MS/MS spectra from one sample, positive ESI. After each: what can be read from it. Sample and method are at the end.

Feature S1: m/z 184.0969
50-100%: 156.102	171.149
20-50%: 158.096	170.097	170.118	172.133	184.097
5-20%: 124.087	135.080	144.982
Ion formula probably C9H14NO3+. Some main peaks are unassigned, so the spectrum may be mixed.

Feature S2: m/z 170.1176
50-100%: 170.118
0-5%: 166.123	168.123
Composition C9H16NO2+; not identified further. This scan alone may not settle the call.

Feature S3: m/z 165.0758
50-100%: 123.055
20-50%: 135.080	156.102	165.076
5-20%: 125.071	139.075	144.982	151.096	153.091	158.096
Composition C6H13O5+; not identified further. This scan alone may not settle the call. Some main peaks are unassigned, so the spectrum may be mixed.

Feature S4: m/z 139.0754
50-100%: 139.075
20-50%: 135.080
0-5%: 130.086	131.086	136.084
Ion formula probably C8H11O2+.

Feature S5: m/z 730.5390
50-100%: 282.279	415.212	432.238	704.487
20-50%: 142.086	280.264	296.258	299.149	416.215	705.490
Ion formula probably C40H77NO8P+.

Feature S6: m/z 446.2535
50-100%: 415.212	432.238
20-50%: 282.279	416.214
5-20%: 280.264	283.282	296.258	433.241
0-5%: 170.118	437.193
Composition C25H36NO6+; not identified further. This scan alone may not settle the call. (p = 0.98).
Fragment ions: 170.118 C9H16NO2+; 415.212 C24H31O6+ (CH5N lost); 432.238 C24H34NO6+ (CH2 lost)

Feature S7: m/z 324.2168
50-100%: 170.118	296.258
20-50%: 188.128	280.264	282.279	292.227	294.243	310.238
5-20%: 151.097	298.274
C18H30NO4+; most likely C18H29NO4 as [M+H]+. No structure assigned. Some main peaks are unassigned, so the spectrum may be mixed.

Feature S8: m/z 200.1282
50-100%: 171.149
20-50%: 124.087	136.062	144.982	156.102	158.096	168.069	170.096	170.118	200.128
Ion formula probably C10H18NO3+. Some main peaks are unassigned, so the spectrum may be mixed.

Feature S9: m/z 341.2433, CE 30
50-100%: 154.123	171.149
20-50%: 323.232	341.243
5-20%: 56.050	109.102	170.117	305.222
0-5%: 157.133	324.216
C18H33N2O4+; most likely C18H32N2O4 as [M+H]+. No structure assigned. (p = 0.86).
Fragment ions: 56.050 C3H6N+; 109.102 C8H13+; 154.123 C9H16NO+ (C9H17NO3 lost); 157.133 C8H17N2O+ (C10H16O3 lost); 170.117 C9H16NO2+ (C9H17NO2 lost); 171.149 C9H19N2O+ (C9H14O3 lost); 341.243 C18H33N2O4+ (precursor)

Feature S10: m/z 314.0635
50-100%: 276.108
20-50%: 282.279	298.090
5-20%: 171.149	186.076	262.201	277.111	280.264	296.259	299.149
Composition C11H17KNO7+; not identified further. Another ion of the same compound would help confirm this. Some main peaks are unassigned, so the spectrum may be mixed.

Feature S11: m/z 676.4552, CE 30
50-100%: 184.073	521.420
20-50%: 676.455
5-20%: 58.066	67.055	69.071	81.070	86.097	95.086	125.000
C35H67NO9P+; most likely C35H66NO9P as [M+H]+. No structure assigned. Likely class: Glycerophospholipids. (p = 0.89).
Fragment ions: 58.066 C3H8N+; 67.055 C5H7+; 69.071 C5H9+; 81.070 C6H9+; 86.097 C5H12N+; 95.086 C7H11+; 125.000 C2H6O4P+; 184.073 C5H15NO4P+; 521.420 C32H57O5+ (C3H10NO4P lost); 676.455 C35H67NO9P+ (precursor)

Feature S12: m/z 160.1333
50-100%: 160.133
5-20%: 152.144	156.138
Composition C8H18NO2+; not identified further. This scan alone may not settle the call.

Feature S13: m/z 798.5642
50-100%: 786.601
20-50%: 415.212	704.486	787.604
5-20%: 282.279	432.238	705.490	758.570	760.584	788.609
Composition C44H81NO9P+; not identified further. This scan alone may not settle the call. Some main peaks are unassigned, so the spectrum may be mixed.

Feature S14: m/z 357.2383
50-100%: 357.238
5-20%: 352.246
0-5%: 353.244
Composition C18H33N2O5+; not identified further. This scan alone may not settle the call.

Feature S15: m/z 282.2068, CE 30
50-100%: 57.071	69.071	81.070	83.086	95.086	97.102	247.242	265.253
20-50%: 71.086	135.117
Ion formula probably C16H28NO3+. (p = 0.65).
Fragment ions: 57.071 C4H9+; 69.071 C5H9+; 71.086 C5H11+; 81.070 C6H9+; 83.086 C6H11+ (C10H17NO3 lost); 95.086 C7H11+ (C9H17NO3 lost); 97.102 C7H13+ (C9H15NO3 lost); 135.117 C10H15+ (C6H13NO3 lost)

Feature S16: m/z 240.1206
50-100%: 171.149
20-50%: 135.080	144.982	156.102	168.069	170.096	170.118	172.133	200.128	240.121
By mass alone: 172.133 C9H18NO2+, 170.118 C9H16NO2+, 156.102 C8H14NO2+. Formula: undetermined. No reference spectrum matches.

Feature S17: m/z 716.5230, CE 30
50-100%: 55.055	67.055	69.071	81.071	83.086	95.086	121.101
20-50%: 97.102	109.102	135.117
Ion formula probably C39H75NO8P+. Likely class: Glycerophospholipids. (p = 0.85).
Fragment ions: 55.055 C4H7+; 67.055 C5H7+; 69.071 C5H9+; 81.071 C6H9+; 83.086 C6H11+; 95.086 C7H11+; 97.102 C7H13+; 109.102 C8H13+; 121.101 C9H13+; 135.117 C10H15+

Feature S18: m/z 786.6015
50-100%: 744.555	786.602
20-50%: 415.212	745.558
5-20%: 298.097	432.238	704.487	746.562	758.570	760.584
Ion formula probably C44H85NO8P+.

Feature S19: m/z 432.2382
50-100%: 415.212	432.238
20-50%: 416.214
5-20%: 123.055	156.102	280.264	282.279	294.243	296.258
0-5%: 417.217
Ion formula probably C24H34NO6+. (p = 0.57).
Fragment ions: 156.102 C8H14NO2+; 415.212 C24H31O6+ (NH3 lost); 432.238 C24H34NO6+ (precursor)

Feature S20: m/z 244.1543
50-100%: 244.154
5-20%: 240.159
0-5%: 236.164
Composition C12H22NO4+; not identified further. This scan alone may not settle the call.

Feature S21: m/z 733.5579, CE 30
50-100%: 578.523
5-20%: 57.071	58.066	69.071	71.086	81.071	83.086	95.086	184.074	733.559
By mass alone: 95.086 C7H11+. Formula: undetermined. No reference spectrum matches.

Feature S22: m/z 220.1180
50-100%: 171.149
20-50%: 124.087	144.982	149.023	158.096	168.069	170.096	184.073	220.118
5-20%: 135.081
By mass alone: 124.087 C6H10N3+. Formula: undetermined. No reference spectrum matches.

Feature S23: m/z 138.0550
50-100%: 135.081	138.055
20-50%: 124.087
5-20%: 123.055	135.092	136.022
Ion formula probably C7H8NO2+. May be an in-source fragment. Some main peaks are unassigned, so the spectrum may be mixed.

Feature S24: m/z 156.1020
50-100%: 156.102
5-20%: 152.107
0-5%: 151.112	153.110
Composition C8H14NO2+; not identified further.

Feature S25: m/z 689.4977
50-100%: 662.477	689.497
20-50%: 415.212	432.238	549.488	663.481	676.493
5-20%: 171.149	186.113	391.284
By mass alone: 171.149 C9H19N2O+. Formula: undetermined. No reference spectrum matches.

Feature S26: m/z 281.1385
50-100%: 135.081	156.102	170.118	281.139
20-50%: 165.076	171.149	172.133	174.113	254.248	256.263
Composition C15H21O5+; not identified further. This scan alone may not settle the call. Some main peaks are unassigned, so the spectrum may be mixed.

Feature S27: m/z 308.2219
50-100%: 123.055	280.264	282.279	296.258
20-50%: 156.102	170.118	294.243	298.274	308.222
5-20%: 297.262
Ion formula probably C18H30NO3+. Some main peaks are unassigned, so the spectrum may be mixed.

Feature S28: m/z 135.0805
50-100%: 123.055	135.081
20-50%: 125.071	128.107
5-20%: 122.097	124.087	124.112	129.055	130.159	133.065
Composition C9H11O+; not identified further. This scan alone may not settle the call. Some main peaks are unassigned, so the spectrum may be mixed.

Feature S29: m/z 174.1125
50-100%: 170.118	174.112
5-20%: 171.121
Ion formula probably C8H16NO3+. Another ion of the same compound would help confirm this. Some main peaks are unassigned, so the spectrum may be mixed.

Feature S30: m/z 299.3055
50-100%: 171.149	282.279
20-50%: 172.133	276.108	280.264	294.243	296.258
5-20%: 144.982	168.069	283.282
Ion formula probably C18H39N2O+. Some main peaks are unassigned, so the spectrum may be mixed.
